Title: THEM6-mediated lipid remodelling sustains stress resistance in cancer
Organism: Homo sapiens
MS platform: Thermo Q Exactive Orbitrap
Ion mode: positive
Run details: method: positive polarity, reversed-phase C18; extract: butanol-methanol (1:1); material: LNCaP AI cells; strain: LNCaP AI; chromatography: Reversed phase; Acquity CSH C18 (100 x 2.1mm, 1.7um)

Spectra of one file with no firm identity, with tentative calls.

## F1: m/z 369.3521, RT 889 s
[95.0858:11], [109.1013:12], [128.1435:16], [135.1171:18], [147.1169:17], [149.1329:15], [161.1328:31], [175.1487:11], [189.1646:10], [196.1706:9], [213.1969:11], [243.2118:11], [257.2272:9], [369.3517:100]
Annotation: Tentatively 5-beta-cholestan-3-beta,6-beta-diol, CC(C)CCCC(C)C1CCC2C3CC(O)C4CC(O)CCC4(C)C3CCC12C or a related isomer (C27H48O2, [M+H-2H2O]+). Likely class: Steroids and steroid derivatives.
Annotated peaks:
369.3517 precursor
257.2272 C19H29+
243.2118 C18H27+
189.1646 C14H21+
175.1487 C13H19+
161.1328 C12H17+
149.1329 C11H17+
147.1169 C11H15+
135.1171 C10H15+
109.1013 C8H13+
95.0858 C7H11+
Possible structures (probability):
Cholesterol, CC(C)CCCC(C)C1CCC2C3CC=C4CC(O)CCC4(C)C3CCC12C as [M+H-H2O]+ (0.30)
5-beta-cholestan-3-beta,6-beta-diol, CC(C)CCCC(C)C1CCC2C3CC(O)C4CC(O)CCC4(C)C3CCC12C as [M+H-2H2O]+ (0.05)
something else (0.65)

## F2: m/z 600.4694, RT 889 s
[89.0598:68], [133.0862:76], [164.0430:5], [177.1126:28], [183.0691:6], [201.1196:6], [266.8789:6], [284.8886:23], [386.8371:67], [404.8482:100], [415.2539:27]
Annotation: [M+NH4]+ of C30H62O10; probably Polidocanol, CCCCCCCCCCCCOCCOCCOCCOCCOCCOCCOCCOCCOCCO or a near isomer. Likely class: Organooxygen compounds.
Annotated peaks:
415.2539 C18H39O10+
177.1126 C8H17O4+
133.0862 C6H13O3+
89.0598 C4H9O2+
Possible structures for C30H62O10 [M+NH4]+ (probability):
Polidocanol, CCCCCCCCCCCCOCCOCCOCCOCCOCCOCCOCCOCCOCCO (0.88)
something else (0.12)

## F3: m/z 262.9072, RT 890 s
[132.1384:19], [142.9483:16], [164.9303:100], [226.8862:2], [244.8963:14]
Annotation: Likely inorganic or metal-containing ion.

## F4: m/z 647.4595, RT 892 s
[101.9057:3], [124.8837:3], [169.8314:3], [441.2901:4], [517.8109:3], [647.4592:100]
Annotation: Tentatively Irgafos 168, CC(C)(C)c1ccc(OP(Oc2ccc(C(C)(C)C)cc2C(C)(C)C)Oc2ccc(C(C)(C)C)cc2C(C)(C)C)c(C(C)(C)C)c1 (C42H63O3P, [M+H]+).

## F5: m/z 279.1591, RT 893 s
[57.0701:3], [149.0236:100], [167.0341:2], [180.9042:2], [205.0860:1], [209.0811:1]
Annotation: Tentatively MEHP, CCCCC(CC)COC(=O)c1ccccc1C(=O)O (C16H22O4, [M+H]+). Likely class: Benzene and substituted derivatives.
Annotated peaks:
149.0236 C8H5O3+
Possible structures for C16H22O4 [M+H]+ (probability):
MEHP, CCCCC(CC)COC(=O)c1ccccc1C(=O)O (0.65)
Octyl hydrogen phthalate, CCCCCCCCOC(=O)c1ccccc1C(=O)O (0.04)
something else (0.31)

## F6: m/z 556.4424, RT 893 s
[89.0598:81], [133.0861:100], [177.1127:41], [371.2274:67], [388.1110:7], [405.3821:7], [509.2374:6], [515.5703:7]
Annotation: [M+NH4]+ of C28H58O9; probably Octaethylene glycol monododecyl ether, CCCCCCCCCCCCOCCOCCOCCOCCOCCOCCOCCOCCO or a near isomer. Likely class: Organooxygen compounds.
Annotated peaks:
371.2274 C16H35O9+
177.1127 C8H17O4+
133.0861 C6H13O3+
89.0598 C4H9O2+
Possible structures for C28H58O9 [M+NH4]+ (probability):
Octaethylene glycol monododecyl ether, CCCCCCCCCCCCOCCOCCOCCOCCOCCOCCOCCOCCO (0.75)
something else (0.25)

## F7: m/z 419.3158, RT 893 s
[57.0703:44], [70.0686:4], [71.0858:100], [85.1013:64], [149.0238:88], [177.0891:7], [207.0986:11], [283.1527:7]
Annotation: Tentative formulas, best first: C26H43O4+ (score 0.90, explains 76%). Assuming C26H43O4+: fragment formulas: 149.0238 C8H5O3+, 85.1013 C6H13+, 71.0858 C5H11+, 57.0703 C4H9+. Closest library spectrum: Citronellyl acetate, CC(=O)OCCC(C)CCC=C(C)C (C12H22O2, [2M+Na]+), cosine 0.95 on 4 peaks; too weak to name it.

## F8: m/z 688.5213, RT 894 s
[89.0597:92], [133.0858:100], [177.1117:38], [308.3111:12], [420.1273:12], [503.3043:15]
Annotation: Ion C34H74NO12+, likely [M+NH4]+ of C34H70O12; structure open. Likely class: Organooxygen compounds.
Annotated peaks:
503.3043 C22H47O12+
177.1117 C8H17O4+
133.0858 C6H13O3+
89.0597 C4H9O2+
Possible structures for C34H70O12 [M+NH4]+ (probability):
CCCCCCCCCCCCOCCOCCOCCOCCOCCOCCOCCOCCOCCOCCOCCO (0.36)
CCCCCCCCCCC(C)OCCOCCOCCOCCOCCOCCOCCOCCOCCOCCOCCO (in silico) (0.04)
something else (0.60)

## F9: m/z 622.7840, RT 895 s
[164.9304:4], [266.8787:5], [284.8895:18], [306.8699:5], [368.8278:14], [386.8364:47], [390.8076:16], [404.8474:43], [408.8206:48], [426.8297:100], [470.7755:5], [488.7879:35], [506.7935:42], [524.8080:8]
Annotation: Likely inorganic or metal-containing ion.

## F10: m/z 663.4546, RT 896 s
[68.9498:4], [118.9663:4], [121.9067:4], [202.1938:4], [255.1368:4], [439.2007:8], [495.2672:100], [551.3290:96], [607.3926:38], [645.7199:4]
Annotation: Likely Tris(2,4-di-tert-butylphenyl)phosphate, CC(C)(C)c1ccc(OP(=O)(Oc2ccc(C(C)(C)C)cc2C(C)(C)C)Oc2ccc(C(C)(C)C)cc2C(C)(C)C)c(C(C)(C)C)c1 (C42H63O4P, [M+H]+). Likely class: Organic phosphoric acids and derivatives.
Annotated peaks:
607.3926 C38H56O4P+ (loss of C4H8)
551.3290 C34H48O4P+
495.2672 C30H40O4P+
Possible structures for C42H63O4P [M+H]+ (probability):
Tris(2,4-di-tert-butylphenyl)phosphate, CC(C)(C)c1ccc(OP(=O)(Oc2ccc(C(C)(C)C)cc2C(C)(C)C)Oc2ccc(C(C)(C)C)cc2C(C)(C)C)c(C(C)(C)C)c1 (0.80)
tris(3,5-ditert-butylphenyl) phosphate, CC(C)(C)c1cc(OP(=O)(Oc2cc(C(C)(C)C)cc(C(C)(C)C)c2)Oc2cc(C(C)(C)C)cc(C(C)(C)C)c2)cc(C(C)(C)C)c1 (0.04)
something else (0.16)

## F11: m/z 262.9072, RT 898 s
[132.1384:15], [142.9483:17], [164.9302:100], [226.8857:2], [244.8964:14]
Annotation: Likely inorganic or metal-containing ion.

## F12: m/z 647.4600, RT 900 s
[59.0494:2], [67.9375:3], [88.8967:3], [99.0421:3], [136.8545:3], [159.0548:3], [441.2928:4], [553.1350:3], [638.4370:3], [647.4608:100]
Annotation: Tentatively Irgafos 168, CC(C)(C)c1ccc(OP(Oc2ccc(C(C)(C)C)cc2C(C)(C)C)Oc2ccc(C(C)(C)C)cc2C(C)(C)C)c(C(C)(C)C)c1 (C42H63O3P, [M+H]+).

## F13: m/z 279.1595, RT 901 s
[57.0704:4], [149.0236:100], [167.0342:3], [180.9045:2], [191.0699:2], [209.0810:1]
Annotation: Tentatively MEHP, CCCCC(CC)COC(=O)c1ccccc1C(=O)O (C16H22O4, [M+H]+). Likely class: Benzene and substituted derivatives.
Annotated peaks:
149.0236 C8H5O3+
Possible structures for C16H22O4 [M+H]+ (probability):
MEHP, CCCCC(CC)COC(=O)c1ccccc1C(=O)O (0.65)
Octyl hydrogen phthalate, CCCCCCCCOC(=O)c1ccccc1C(=O)O (0.04)
something else (0.31)

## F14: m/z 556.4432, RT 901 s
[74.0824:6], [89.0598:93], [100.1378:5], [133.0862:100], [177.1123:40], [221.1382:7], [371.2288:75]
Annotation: [M+NH4]+ of C28H58O9; probably Octaethylene glycol monododecyl ether, CCCCCCCCCCCCOCCOCCOCCOCCOCCOCCOCCOCCO or a near isomer. Likely class: Organooxygen compounds.
Annotated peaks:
371.2288 C16H35O9+
221.1382 C10H21O5+
177.1123 C8H17O4+
133.0862 C6H13O3+
89.0598 C4H9O2+
Possible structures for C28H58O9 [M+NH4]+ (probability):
Octaethylene glycol monododecyl ether, CCCCCCCCCCCCOCCOCCOCCOCCOCCOCCOCCOCCO (0.75)
something else (0.25)

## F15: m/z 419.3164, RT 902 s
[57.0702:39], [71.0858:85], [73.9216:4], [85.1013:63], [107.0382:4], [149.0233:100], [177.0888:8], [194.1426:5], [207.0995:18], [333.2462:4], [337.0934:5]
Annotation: Tentative formulas, best first: C26H43O4+ (score 0.78, explains 66%). If right, neutral C26H42O4, [M+H]+. Assuming C26H43O4+: fragments: 149.0233 C8H5O3+, 85.1013 C6H13+, 71.0858 C5H11+, 57.0702 C4H9+.

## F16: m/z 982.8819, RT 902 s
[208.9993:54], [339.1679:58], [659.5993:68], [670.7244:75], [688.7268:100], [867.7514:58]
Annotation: Best ion formula, uncertain: C63H116NO6+.

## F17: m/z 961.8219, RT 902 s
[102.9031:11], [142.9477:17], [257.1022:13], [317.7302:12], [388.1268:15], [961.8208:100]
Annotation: Ion formula C61H110NaO6+; adduct and structure open. This ion alone may not settle the call.

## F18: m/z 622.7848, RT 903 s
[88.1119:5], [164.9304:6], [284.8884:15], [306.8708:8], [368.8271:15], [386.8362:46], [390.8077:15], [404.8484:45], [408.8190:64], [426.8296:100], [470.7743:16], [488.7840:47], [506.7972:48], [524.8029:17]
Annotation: Likely inorganic or metal-containing ion.

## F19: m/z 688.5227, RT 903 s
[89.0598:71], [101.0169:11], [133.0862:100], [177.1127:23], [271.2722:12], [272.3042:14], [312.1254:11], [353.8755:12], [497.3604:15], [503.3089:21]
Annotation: Ion C34H74NO12+, likely [M+NH4]+ of C34H70O12; structure open. Likely class: Organooxygen compounds.
Annotated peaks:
503.3089 C22H47O12+
177.1127 C8H17O4+
133.0862 C6H13O3+
89.0598 C4H9O2+
Possible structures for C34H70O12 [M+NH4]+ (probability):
CCCCCCCCCCCCOCCOCCOCCOCCOCCOCCOCCOCCOCCOCCOCCO (0.36)
CCCCCCCCCCC(C)OCCOCCOCCOCCOCCOCCOCCOCCOCCOCCOCCO (in silico) (0.04)
something else (0.60)

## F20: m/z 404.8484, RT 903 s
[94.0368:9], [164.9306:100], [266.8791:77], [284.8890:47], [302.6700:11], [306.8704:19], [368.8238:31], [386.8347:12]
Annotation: Likely inorganic or metal-containing ion.

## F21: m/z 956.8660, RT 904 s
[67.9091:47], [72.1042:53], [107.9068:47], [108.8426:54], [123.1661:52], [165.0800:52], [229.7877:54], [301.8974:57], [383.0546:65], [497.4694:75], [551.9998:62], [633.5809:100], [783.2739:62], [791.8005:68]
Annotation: Best ion formula, uncertain: C61H114NO6+.

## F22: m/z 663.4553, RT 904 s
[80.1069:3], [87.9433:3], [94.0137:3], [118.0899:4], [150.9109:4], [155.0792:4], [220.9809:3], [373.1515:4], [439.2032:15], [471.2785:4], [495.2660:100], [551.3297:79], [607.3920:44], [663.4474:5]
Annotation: Likely Tris(2,4-di-tert-butylphenyl)phosphate, CC(C)(C)c1ccc(OP(=O)(Oc2ccc(C(C)(C)C)cc2C(C)(C)C)Oc2ccc(C(C)(C)C)cc2C(C)(C)C)c(C(C)(C)C)c1 (C42H63O4P, [M+H]+). Likely class: Organic phosphoric acids and derivatives.
Annotated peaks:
663.4474 precursor
607.3920 C38H56O4P+ (loss of C4H8)
551.3297 C34H48O4P+
495.2660 C30H40O4P+
439.2032 C26H32O4P+
Possible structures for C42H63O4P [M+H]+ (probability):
Tris(2,4-di-tert-butylphenyl)phosphate, CC(C)(C)c1ccc(OP(=O)(Oc2ccc(C(C)(C)C)cc2C(C)(C)C)Oc2ccc(C(C)(C)C)cc2C(C)(C)C)c(C(C)(C)C)c1 (0.79)
tris(3,5-ditert-butylphenyl) phosphate, CC(C)(C)c1cc(OP(=O)(Oc2cc(C(C)(C)C)cc(C(C)(C)C)c2)Oc2cc(C(C)(C)C)cc(C(C)(C)C)c2)cc(C(C)(C)C)c1 (0.04)
something else (0.17)

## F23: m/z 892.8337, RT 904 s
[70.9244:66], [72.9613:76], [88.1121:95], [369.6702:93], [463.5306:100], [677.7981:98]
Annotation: Best ion formula, uncertain: C56H110NO6+. Much of the strong signal is not assigned to this ion.

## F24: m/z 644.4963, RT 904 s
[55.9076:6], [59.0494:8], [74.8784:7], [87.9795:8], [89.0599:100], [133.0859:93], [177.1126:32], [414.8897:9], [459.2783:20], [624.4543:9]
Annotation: Ion C32H70NO11+, likely [M+NH4]+ of C32H66O11; structure open. Likely class: Organooxygen compounds.
Annotated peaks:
459.2783 C20H43O11+
177.1126 C8H17O4+
133.0859 C6H13O3+
89.0599 C4H9O2+
59.0494 C3H7O+
Possible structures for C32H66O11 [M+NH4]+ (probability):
CCCCCCCCCCCCOCCOCCOCCOCCOCCOCCOCCOCCOCCOCCO (0.37)
CC(C)CC(C)CC(CC(C)C)OCCOCCOCCOCCOCCOCCOCCOCCOCCOCCO (0.06)
CCCCCCCCCCC(C)OCCOCCOCCOCCOCCOCCOCCOCCOCCOCCO (in silico) (0.04)
something else (0.53)

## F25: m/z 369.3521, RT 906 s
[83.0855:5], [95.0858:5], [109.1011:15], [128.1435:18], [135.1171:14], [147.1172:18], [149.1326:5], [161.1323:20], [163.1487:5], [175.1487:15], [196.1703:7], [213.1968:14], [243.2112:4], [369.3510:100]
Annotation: Tentatively Cholesterol, CC(C)CCCC(C)C1CCC2C3CC=C4CC(O)CCC4(C)C3CCC12C or a related isomer (C27H46O, [M+H-H2O]+). Likely class: Steroids and steroid derivatives.
Annotated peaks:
369.3510 precursor
243.2112 C18H27+
175.1487 C13H19+
163.1487 C12H19+
161.1323 C12H17+
149.1326 C11H17+
147.1172 C11H15+
135.1171 C10H15+
109.1011 C8H13+
95.0858 C7H11+
83.0855 C6H11+
Possible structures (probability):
Cholesterol, CC(C)CCCC(C)C1CCC2C3CC=C4CC(O)CCC4(C)C3CCC12C as [M+H-H2O]+ (0.24)
5-beta-cholestan-3-beta,6-beta-diol, CC(C)CCCC(C)C1CCC2C3CC(O)C4CC(O)CCC4(C)C3CCC12C as [M+H-2H2O]+ (0.07)
5alpha-Hydroxycholesterol, CC(C)CCCC(C)C1CCC2C3CCC4(O)CC(O)CCC4(C)C3CCC12C as [M+H-2H2O]+ (0.05)
CCCCCCC(C)C1CCC2C3CC=C4CC(O)CCC4(C)C3CCC12C as [M+H-H2O]+ (0.04)
5beta-cholestane-3alpha,7alpha-diol, CC(C)CCCC(C)C1CCC2C3C(O)CC4CC(O)CCC4(C)C3CCC12C as [M+H-2H2O]+ (0.04)
something else (0.56)

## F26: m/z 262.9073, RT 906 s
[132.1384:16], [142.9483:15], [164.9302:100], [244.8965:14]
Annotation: Likely inorganic or metal-containing ion.

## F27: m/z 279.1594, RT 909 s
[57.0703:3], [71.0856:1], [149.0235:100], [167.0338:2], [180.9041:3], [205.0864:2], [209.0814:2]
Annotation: Tentatively Dibutyl phthalate, CCCCOC(=O)c1ccccc1C(=O)OCCCC or a related isomer (C16H22O4, [M+H]+). Likely class: Benzene and substituted derivatives.
Annotated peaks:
149.0235 C8H5O3+
Possible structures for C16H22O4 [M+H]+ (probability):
Dibutyl phthalate, CCCCOC(=O)c1ccccc1C(=O)OCCCC (0.67)
Diisobutyl phthalate, CC(C)COC(=O)c1ccccc1C(=O)OCC(C)C (0.09)
something else (0.24)

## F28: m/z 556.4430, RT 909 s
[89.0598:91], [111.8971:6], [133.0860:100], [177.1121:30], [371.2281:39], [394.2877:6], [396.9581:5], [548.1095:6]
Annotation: [M+NH4]+ of C28H58O9; probably Octaethylene glycol monododecyl ether, CCCCCCCCCCCCOCCOCCOCCOCCOCCOCCOCCOCCO or a near isomer. Likely class: Organooxygen compounds.
Annotated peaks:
371.2281 C16H35O9+
177.1121 C8H17O4+
133.0860 C6H13O3+
89.0598 C4H9O2+
Possible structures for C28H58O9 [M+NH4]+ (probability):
Octaethylene glycol monododecyl ether, CCCCCCCCCCCCOCCOCCOCCOCCOCCOCCOCCOCCO (0.75)
something else (0.25)

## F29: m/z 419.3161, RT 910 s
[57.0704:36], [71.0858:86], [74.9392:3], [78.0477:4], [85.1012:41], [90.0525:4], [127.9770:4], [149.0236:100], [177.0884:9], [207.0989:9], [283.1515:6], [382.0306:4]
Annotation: Tentative formulas, best first: C26H43O4+ (score 0.82, explains 63%). If right, neutral C26H42O4, [M+H]+. Assuming C26H43O4+: peaks explained: 149.0236 C8H5O3+, 85.1012 C6H13+, 71.0858 C5H11+, 57.0704 C4H9+. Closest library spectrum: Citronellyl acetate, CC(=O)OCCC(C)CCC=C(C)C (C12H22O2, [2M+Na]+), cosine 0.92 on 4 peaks; too weak to name it.
